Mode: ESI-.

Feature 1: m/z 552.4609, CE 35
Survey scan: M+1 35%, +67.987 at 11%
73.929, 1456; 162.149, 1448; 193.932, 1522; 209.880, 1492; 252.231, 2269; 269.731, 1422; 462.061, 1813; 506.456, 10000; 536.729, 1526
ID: Ion formula probably C33H62NO5-. RT 5.8 min.
Peak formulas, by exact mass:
- 162.149 C8H20NO2-
- 252.231 C16H30NO-
- 506.456 C32H60NO3- (loss of CH2O2)

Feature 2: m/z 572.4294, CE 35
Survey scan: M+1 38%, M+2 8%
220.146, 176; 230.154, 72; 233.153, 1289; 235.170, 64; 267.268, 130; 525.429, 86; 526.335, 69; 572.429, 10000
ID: Ion formula probably C35H58NO5-. RT 5.8 min.
Peak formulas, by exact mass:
- 230.154 C15H20NO-
- 233.153 C15H21O2-
- 235.170 C15H23O2-
- 267.268 C18H35O-
- 572.429 precursor

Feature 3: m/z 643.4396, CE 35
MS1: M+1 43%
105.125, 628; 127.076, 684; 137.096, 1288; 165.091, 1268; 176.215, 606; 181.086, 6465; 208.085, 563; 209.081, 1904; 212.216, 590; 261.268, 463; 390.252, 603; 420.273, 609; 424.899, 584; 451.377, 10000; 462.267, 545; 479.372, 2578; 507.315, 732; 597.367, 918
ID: Ion formula probably C35H63O10-. RT 5.9 min.
Peak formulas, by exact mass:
- 127.076 C7H11O2-
- 137.096 C9H13O-
- 165.091 C10H13O2-
- 181.086 C10H13O3-
- 209.081 C11H13O4-
- 451.377 C28H51O4-
- 479.372 C29H51O5-
- 507.315 C25H47O10-

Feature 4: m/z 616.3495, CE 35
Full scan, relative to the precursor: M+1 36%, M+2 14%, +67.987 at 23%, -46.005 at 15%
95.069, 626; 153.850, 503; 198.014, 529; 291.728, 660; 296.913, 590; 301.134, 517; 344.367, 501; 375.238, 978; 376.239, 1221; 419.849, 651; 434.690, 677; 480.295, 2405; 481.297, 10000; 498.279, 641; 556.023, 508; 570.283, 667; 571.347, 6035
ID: Tentative formulas, best first: C27H55NO12P-, score 0.18. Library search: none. RT 6.0 min.

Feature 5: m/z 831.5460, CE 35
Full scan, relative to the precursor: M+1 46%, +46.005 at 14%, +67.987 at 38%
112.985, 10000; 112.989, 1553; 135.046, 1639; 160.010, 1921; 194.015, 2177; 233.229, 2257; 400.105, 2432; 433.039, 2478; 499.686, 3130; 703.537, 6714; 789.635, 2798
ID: Ion formula probably C41H81N2NaO11P-. Another ion of the same compound would help confirm this. RT 6.0 min.
Peak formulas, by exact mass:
- 112.985 C2H2NaO4-
- 135.046 C8H7O2-
- 160.010 CH6NO8-

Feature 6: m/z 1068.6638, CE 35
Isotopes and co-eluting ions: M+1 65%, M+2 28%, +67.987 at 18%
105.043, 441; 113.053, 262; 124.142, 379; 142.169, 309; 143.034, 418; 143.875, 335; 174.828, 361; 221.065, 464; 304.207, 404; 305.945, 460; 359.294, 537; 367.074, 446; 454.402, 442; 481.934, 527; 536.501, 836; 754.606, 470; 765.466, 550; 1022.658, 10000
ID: Ion formula probably C53H98NO20-. A better scan would help confirm this. RT 6.1 min.
Peak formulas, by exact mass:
- 143.034 C6H7O4-
- 221.065 C8H13O7-
- 304.207 C22H26N-
- 359.294 C24H39O2-
- 454.402 C31H52NO-
- 754.606 C40H84NO11-
- 765.466 C38H69O15-
- 1022.658 C52H96NO18- (loss of CH2O2)

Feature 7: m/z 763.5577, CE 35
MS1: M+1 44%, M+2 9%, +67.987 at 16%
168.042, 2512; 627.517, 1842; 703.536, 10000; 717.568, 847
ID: Probably SM 34:1;O3, C39H79N2O7P, as [M+HCOO]-. A better scan would help confirm this. RT 6.1 min.
Peak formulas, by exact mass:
- 168.042 C4H11NO4P-
- 703.536 C38H76N2O7P- (loss of C2H4O2)

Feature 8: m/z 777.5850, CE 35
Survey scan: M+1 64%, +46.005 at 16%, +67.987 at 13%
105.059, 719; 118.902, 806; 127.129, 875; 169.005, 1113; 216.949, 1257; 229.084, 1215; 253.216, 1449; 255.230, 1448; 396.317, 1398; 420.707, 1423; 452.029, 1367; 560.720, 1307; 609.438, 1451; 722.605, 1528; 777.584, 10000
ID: Ion formula probably C46H81O9-. A better scan would help confirm this. RT 6.1 min.

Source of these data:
Organism or sample type: Homo sapiens
MS platform: Obitrap ID-X Tribrid
Run details: clinical group: deceased body donor; method: HILIC, negative ESI, metabolomics; time: 2-10 days (fresh, pre-placement); decomposition stage: Fresh; material: tibial bone
Project: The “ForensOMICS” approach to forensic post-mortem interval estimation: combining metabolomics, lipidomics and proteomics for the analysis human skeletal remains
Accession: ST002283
